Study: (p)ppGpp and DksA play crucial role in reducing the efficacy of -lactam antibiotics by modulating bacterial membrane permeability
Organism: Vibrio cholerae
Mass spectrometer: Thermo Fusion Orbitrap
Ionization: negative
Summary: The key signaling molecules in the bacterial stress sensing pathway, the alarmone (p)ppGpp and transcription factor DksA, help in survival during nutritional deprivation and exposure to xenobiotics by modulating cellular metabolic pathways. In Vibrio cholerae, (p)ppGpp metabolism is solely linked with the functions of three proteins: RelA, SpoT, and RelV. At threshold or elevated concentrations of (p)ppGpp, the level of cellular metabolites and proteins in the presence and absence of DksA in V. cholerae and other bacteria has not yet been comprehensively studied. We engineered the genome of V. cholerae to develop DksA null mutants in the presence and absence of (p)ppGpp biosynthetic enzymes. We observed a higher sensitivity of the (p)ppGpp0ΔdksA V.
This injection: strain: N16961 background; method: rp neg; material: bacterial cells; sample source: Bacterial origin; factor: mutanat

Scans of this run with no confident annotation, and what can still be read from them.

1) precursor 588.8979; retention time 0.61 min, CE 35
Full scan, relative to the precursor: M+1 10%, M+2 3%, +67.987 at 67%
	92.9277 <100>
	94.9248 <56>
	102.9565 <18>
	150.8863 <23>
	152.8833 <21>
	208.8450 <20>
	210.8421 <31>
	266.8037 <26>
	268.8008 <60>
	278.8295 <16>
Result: Reads as inorganic or metal-containing ion. (p = 0.80)

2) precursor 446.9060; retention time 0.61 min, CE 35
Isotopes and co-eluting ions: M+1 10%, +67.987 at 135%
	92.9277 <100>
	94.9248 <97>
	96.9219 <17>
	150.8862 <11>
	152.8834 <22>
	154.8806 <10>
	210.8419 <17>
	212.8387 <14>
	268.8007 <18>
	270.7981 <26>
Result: Reads as inorganic or metal-containing ion. (p = 0.80)

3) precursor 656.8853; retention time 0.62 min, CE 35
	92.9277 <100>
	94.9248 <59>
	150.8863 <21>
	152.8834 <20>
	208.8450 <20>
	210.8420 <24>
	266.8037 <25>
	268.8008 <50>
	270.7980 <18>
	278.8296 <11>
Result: Reads as inorganic or metal-containing ion. (p = 0.80)

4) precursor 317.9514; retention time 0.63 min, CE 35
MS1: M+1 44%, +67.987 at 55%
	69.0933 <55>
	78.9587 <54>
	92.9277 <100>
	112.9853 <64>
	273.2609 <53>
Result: Reads as inorganic or metal-containing ion. (p = 0.65)

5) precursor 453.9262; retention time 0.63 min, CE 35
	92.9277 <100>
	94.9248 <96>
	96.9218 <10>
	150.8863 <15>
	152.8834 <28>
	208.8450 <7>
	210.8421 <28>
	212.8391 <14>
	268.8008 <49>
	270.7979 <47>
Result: Reads as inorganic or metal-containing ion. (p = 0.80)

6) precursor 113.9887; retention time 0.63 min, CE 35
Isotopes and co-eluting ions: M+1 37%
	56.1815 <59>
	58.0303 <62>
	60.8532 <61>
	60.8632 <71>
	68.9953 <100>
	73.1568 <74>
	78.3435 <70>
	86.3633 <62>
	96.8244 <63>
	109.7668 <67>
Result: Tentative composition C2F3O2-. What was isolated is the M+1 isotope of that ion.

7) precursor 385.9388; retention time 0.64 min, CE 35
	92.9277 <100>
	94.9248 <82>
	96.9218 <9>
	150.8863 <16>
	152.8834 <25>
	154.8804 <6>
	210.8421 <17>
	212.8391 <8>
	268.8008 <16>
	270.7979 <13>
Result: Reads as inorganic or metal-containing ion. (p = 0.80) The spectrum may be mixed.

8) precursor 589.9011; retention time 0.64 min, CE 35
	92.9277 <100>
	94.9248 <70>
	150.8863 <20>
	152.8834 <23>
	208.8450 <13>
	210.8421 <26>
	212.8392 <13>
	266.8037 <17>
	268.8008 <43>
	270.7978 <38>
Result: Reads as inorganic or metal-containing ion. (p = 0.80)
